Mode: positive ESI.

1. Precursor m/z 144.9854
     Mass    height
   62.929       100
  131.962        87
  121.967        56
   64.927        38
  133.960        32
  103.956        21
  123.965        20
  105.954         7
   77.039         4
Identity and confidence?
Reads as inorganic or metal-containing ion. Confidence 0.80. Retention time: 22.9 min.

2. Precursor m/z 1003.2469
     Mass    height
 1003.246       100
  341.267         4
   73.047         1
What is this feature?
Reads as siloxane background ion. A better scan would help confirm this. Confidence 0.93. Retention time: 24.4 min.

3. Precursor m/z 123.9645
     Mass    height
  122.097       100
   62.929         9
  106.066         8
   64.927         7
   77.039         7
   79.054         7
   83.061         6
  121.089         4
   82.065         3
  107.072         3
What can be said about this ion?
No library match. No formula scored well. Retention time: 26.2 min.

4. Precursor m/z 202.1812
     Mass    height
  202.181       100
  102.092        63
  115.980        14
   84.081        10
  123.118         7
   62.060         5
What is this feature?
[M+H]+ of C11H23NO2, probably 4-Hydroxy-1-(2-hydroxyethyl)-2,2,6,6-tetramethylpiperidine, CC1(C)CC(O)CC(C)(C)N1CCO. Confidence 0.80. Retention time: 27.4 min.
Chance of each structure for C11H23NO2 [M+H]+: 4-Hydroxy-1-(2-hydroxyethyl)-2,2,6,6-tetramethylpiperidine, CC1(C)CC(O)CC(C)(C)N1CCO, p=0.80 | other, p=0.20
Assigned peaks: 62.060 = C2H8NO+ loss of C9H16O | 84.081 = C5H10N+ tetrahydropyridinium (piperidine type) | 102.092 = C5H12NO+ loss of C6H12O | 202.181 = C11H24NO2+ (precursor)

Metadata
Organism or sample type: Pseudo-nitzschia multistriata
Acquired on: Bruker Daltonics maXis series
Study design: The marine diatom Pseudo-nitzschia multistriata was studied during sexual reproduction. Vegetative monocultures of two opposite mating types were compared with mixed cultures (cross) at three harvest times. Cell extracts were profiled by untargeted LC-MS/MS.
Material: cell pellet endo-metabolites
Medium: artificial sea water
Dataset: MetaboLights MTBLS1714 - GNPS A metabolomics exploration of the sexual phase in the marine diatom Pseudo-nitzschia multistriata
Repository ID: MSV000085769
